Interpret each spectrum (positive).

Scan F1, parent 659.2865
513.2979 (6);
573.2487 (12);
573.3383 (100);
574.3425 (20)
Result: Best ion formula, uncertain: C33H50NaO8P2+. Another ion of the same compound would help confirm this. RT 20.9 min.

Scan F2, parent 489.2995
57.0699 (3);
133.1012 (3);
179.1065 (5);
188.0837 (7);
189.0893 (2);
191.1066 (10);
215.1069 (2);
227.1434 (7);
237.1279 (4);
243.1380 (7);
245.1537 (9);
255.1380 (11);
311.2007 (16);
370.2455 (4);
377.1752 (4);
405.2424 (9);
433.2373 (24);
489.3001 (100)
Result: Best ion formula, uncertain: C32H41O4+. RT 20.6 min.
Assigned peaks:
  489.3001 precursor
  433.2373 C28H33O4+ (loss of C4H8)
  405.2424 C27H33O3+ (loss of C5H8O)
  377.1752 C24H25O4+
  311.2007 C21H27O2+
  255.1380 C17H19O2+
  245.1537 C16H21O2+
  243.1380 C16H19O2+
  237.1279 C17H17O+
  227.1434 C16H19O+
  215.1069 C14H15O2+
  191.1066 C12H15O2+
  188.0837 C12H12O2+•
  179.1065 C11H15O2+
  133.1012 C10H13+
  57.0699 C4H9+

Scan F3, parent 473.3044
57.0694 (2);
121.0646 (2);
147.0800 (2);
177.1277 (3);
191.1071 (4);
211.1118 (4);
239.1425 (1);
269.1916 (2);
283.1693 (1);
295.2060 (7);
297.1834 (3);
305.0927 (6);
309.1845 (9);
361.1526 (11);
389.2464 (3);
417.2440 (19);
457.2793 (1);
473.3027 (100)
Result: By mass alone: 147.0800 C10H11O+, 121.0646 C8H9O+, 57.0694 C4H9+. No confident formula. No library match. RT 21.0 min.

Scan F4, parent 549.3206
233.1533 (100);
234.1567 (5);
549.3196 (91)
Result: Tentative formulas, best first: C26H49N2O8S+ (score 0.38, explains 93%). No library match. RT 20.7 min.

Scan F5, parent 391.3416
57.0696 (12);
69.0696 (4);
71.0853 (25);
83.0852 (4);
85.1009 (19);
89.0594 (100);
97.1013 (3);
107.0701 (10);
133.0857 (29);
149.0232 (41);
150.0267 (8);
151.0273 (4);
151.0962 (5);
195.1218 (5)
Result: [M+H]+ of C22H46O5; a weak lead is 2-[2-[2-(2-tetradecoxyethoxy)ethoxy]ethoxy]ethanol, CCCCCCCCCCCCCCOCCOCCOCCOCCO or something close to it. Likely class: Organooxygen compounds. RT 20.9 min.
Assigned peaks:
  195.1218 C8H19O5+
  151.0962 C6H15O4+
  107.0701 C4H11O3+
  85.1009 C6H13+
  71.0853 C5H11+
  57.0696 C4H9+
Ranked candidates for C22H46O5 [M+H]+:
  2-[2-[2-(2-tetradecoxyethoxy)ethoxy]ethoxy]ethanol, CCCCCCCCCCCCCCOCCOCCOCCOCCO 0.63
  other 0.37

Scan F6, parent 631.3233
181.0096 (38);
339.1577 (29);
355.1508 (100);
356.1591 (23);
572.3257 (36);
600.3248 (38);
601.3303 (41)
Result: Best ion formula, uncertain: C36H48NaO8+. A better scan would help confirm this. RT 20.5 min.

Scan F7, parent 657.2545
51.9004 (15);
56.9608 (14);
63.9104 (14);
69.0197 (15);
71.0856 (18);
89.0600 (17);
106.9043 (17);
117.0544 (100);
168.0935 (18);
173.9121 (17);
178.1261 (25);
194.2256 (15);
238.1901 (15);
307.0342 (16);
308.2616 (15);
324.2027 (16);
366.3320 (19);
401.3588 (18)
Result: By mass alone: 117.0544 C5H9O3+, 89.0600 C4H9O2+, 71.0856 C5H11+. Commonly read as 89.0600 (polyethylene glycol unit), though other structures fit. No confident formula. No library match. RT 21.3 min.

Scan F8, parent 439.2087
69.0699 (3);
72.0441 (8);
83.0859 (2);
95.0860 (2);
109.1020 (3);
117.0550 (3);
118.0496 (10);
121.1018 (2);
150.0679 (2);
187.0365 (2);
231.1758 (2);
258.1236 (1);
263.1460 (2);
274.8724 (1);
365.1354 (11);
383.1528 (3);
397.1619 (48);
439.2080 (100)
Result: Best ion formula, uncertain: C24H32NaO6+. RT 20.5 min.
Assigned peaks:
  439.2080 precursor
  397.1619 C21H26NaO6+ (loss of C3H6)
  365.1354 C20H22NaO5+ (loss of C4H10O)
  117.0550 C5H9O3+
  109.1020 C8H13+
  83.0859 C6H11+
  69.0699 C5H9+

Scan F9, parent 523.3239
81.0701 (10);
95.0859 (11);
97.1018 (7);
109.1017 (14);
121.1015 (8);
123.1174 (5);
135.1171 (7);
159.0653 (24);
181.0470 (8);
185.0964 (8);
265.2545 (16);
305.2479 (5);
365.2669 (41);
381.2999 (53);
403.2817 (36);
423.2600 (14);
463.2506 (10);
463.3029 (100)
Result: Ion C27H48NaO8+, likely [M+Na]+ of C27H48O8; structure open. RT 21.4 min.
Assigned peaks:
  463.3029 C25H44NaO6+ (loss of C2H4O2)
  403.2817 C23H40NaO4+
  381.2999 C23H41O4+
  365.2669 C20H38NaO4+
  305.2479 C20H33O2+
  185.0964 C13H13O+
  181.0470 C7H10NaO4+
  159.0653 C7H11O4+
  135.1171 C10H15+
  123.1174 C9H15+
  121.1015 C9H13+
  109.1017 C8H13+
  97.1018 C7H13+
  95.0859 C7H11+
  81.0701 C6H9+
Ranked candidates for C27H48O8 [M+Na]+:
  2,3-diacetyloxypropyl 12-acetyloxyoctadecanoate, CCCCCCC(CCCCCCCCCCC(=O)OCC(COC(C)=O)OC(C)=O)OC(C)=O 0.30
  1,3-diacetyloxypropan-2-yl 12-acetyloxyoctadecanoate, CCCCCCC(CCCCCCCCCCC(=O)OC(COC(C)=O)COC(C)=O)OC(C)=O 0.13
  CCCCCCCC(CCCCCCCCCC(=O)OCC(COC(C)=O)OC(C)=O)OC(C)=O 0.10
  2,3-diacetyloxypropyl 10-acetyloxyoctadecanoate, CCCCCCCCC(CCCCCCCCC(=O)OCC(COC(C)=O)OC(C)=O)OC(C)=O 0.05
  2,3-diacetyloxypropyl 3-acetyloxyoctadecanoate, CCCCCCCCCCCCCCCC(CC(=O)OCC(COC(C)=O)OC(C)=O)OC(C)=O 0.04
  other 0.38

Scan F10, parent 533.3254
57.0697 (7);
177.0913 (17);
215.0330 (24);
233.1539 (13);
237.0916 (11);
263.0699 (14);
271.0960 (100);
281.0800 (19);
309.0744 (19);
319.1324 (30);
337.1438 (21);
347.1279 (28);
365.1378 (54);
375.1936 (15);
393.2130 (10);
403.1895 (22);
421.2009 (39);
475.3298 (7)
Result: Tentative formulas, best first: C26H49N2O7S+ (score 0.69, explains 88%). The first would be C26H45NO7S as [M+NH4]+. Under C26H49N2O7S+: main product ions: 421.2009 C18H33N2O7S+, 403.1895 C18H31N2O6S+, 375.1936 C17H31N2O5S+, 365.1378 C14H25N2O7S+, 347.1279 C14H23N2O6S+, 337.1438 C13H25N2O6S+, 319.1324 C13H23N2O5S+, 309.0744 C10H17N2O7S+, 237.0916 C16H13O2+, 233.1539 C15H21O2+, 177.0913 C11H13O2+, 57.0697 C4H9+. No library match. RT 21.9 min.

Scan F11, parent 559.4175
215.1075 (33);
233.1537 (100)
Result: Ion C29H60NaO8+, likely [M+Na]+ of C29H60O8; structure open. Likely class: Organooxygen compounds. Another ion of the same compound would help confirm this. RT 21.1 min.
Assigned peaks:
  233.1537 C15H21O2+

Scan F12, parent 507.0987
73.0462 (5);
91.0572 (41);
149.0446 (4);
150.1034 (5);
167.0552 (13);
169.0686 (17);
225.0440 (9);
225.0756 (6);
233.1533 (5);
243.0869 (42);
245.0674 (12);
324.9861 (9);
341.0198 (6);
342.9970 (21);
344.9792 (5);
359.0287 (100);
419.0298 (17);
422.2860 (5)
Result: Likely siloxane background ion. RT 21.7 min.

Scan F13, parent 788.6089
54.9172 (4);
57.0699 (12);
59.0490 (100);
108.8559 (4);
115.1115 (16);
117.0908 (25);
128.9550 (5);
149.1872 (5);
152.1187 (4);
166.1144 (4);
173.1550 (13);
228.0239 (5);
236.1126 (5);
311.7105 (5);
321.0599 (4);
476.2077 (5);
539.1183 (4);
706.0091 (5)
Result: Best ion formula, uncertain: C40H86NO13+. A better scan would help confirm this. RT 20.8 min.
Assigned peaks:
  236.1126 C9H18NO6+
  117.0908 C6H13O2+
  115.1115 C7H15O+
  59.0490 C3H7O+
  57.0699 C4H9+

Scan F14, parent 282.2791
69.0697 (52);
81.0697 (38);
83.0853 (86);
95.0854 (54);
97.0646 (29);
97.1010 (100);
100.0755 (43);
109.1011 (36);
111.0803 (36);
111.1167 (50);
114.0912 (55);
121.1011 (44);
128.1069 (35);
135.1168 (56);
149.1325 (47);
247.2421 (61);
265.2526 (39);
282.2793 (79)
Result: A weak lead: FA 18:1 amide, C18H35NO, [M+H]+. RT 20.7 min.
Assigned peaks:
  282.2793 precursor
  265.2526 C18H33O+ (loss of NH3)
  247.2421 C18H31+ (loss of H2O + NH3)
  149.1325 C11H17+
  135.1168 C10H15+
  128.1069 C7H14NO+
  121.1011 C9H13+
  114.0912 C6H12NO+
  111.1167 C8H15+
  111.0803 C7H11O+
  109.1011 C8H13+
  100.0755 C5H10NO+
  97.1010 C7H13+
  97.0646 C6H9O+
  95.0854 C7H11+
  83.0853 C6H11+
  81.0697 C6H9+
  69.0697 C5H9+

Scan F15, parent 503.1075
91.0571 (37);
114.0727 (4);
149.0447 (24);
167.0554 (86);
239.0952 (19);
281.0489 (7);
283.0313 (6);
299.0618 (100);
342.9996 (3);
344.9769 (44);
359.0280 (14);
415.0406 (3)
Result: Likely siloxane background ion. RT 21.7 min.

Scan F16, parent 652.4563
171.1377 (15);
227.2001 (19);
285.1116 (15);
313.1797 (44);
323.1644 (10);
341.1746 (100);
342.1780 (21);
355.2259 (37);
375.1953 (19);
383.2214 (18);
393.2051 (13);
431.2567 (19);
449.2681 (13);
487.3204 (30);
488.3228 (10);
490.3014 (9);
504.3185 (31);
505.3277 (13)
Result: By mass alone: 171.1377 C10H19O2+. No confident formula. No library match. RT 21.9 min.

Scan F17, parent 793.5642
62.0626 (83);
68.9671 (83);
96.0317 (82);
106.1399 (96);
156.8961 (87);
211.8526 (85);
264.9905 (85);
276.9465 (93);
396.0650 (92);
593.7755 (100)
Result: Best ion formula, uncertain: C40H82NaO13+. Another ion of the same compound would help confirm this. RT 20.9 min.

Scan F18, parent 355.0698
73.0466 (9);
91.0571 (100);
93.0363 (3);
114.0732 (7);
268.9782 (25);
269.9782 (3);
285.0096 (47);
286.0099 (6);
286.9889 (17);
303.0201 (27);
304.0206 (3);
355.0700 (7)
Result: Likely siloxane background ion. RT 21.7 min.

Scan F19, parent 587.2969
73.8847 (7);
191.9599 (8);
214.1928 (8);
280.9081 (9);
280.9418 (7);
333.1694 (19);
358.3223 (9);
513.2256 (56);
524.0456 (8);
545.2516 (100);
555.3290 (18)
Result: Best ion formula, uncertain: C34H44NaO7+. A better scan would help confirm this. RT 20.7 min.
Assigned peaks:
  545.2516 C31H38NaO7+ (loss of C3H6)
  513.2256 C30H34NaO6+ (loss of C4H10O)
  333.1694 C19H25O5+

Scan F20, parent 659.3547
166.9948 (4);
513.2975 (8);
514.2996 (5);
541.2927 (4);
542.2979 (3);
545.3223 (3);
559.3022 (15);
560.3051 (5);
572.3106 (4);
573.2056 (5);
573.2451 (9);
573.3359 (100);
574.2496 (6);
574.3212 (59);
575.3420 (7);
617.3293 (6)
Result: Best ion formula, uncertain: C38H52NaO8+. Another ion of the same compound would help confirm this. RT 21.0 min.

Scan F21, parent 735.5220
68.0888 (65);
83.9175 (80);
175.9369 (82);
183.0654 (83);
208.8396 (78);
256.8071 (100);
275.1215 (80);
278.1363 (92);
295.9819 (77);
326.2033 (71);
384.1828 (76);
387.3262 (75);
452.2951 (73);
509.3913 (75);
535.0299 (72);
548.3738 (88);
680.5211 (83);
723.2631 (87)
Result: Best ion formula, uncertain: C37H76NaO12+. Another ion of the same compound would help confirm this. RT 20.5 min.

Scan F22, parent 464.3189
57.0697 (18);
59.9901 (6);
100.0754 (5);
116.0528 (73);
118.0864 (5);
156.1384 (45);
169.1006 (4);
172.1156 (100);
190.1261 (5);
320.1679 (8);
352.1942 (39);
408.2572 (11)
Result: Ion C27H46NO3S+, likely [M+H]+ of C27H45NO3S; structure open. RT 21.8 min.
Assigned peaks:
  408.2572 C23H38NO3S+ (loss of C4H8)
  352.1942 C19H30NO3S+
  320.1679 C18H26NO2S+
  190.1261 C9H20NOS+
  172.1156 C9H18NS+
  169.1006 C13H13+
  156.1384 C9H18NO+
  118.0864 C5H12NO2+
  116.0528 C5H10NS+
  100.0754 C5H10NO+
  59.9901 CH2NS+
  57.0697 C4H9+

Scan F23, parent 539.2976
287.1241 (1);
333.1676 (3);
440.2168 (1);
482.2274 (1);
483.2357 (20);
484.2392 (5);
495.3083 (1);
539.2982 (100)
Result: Ion C30H44NaO7+, likely [M+Na]+ of C30H44O7; structure open. RT 20.9 min.
Assigned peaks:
  539.2982 precursor
  495.3083 C29H44NaO5+ (loss of CO2)
  483.2357 C26H36NaO7+ (loss of C4H8)
  333.1676 C17H26NaO5+

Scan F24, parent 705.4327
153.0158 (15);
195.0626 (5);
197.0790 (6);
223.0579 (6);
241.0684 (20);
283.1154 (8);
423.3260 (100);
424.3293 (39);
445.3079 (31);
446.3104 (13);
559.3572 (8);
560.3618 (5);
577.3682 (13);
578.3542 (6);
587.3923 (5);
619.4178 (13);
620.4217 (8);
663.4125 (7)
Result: Best ion formula, uncertain: C41H62NaO8+. RT 21.7 min.
Assigned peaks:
  577.3682 C40H49O3+
  445.3079 C29H42NaO2+
  423.3260 C29H43O2+
  283.1154 C12H20NaO6+
  241.0684 C9H14NaO6+
  223.0579 C9H12NaO5+
  197.0790 C8H14NaO4+
  195.0626 C8H12NaO4+
  153.0158 C5H6NaO4+

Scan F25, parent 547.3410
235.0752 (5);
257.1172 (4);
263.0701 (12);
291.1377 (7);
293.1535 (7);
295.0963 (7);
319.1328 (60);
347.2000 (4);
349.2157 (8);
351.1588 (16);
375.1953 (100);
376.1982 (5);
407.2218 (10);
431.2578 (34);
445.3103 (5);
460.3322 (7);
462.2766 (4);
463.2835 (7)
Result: Tentative formulas, best first: C35H47O5+ (score 0.71, explains 94%). Under C35H47O5+: peaks explained: 463.2835 C30H39O4+, 445.3103 C31H41O2+, 431.2578 C29H35O3+, 407.2218 C26H31O4+, 375.1953 C25H27O3+, 351.1588 C22H23O4+, 349.2157 C24H29O2+, 347.2000 C24H27O2+, 319.1328 C21H19O3+, 295.0963 C18H15O4+, 293.1535 C20H21O2+, 291.1377 C20H19O2+, 263.0701 C17H11O3+, 257.1172 C16H17O3+, 235.0752 C16H11O2+. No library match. RT 22.0 min.

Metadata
Instrument: Q Exactive
Run details: run type: blank
Data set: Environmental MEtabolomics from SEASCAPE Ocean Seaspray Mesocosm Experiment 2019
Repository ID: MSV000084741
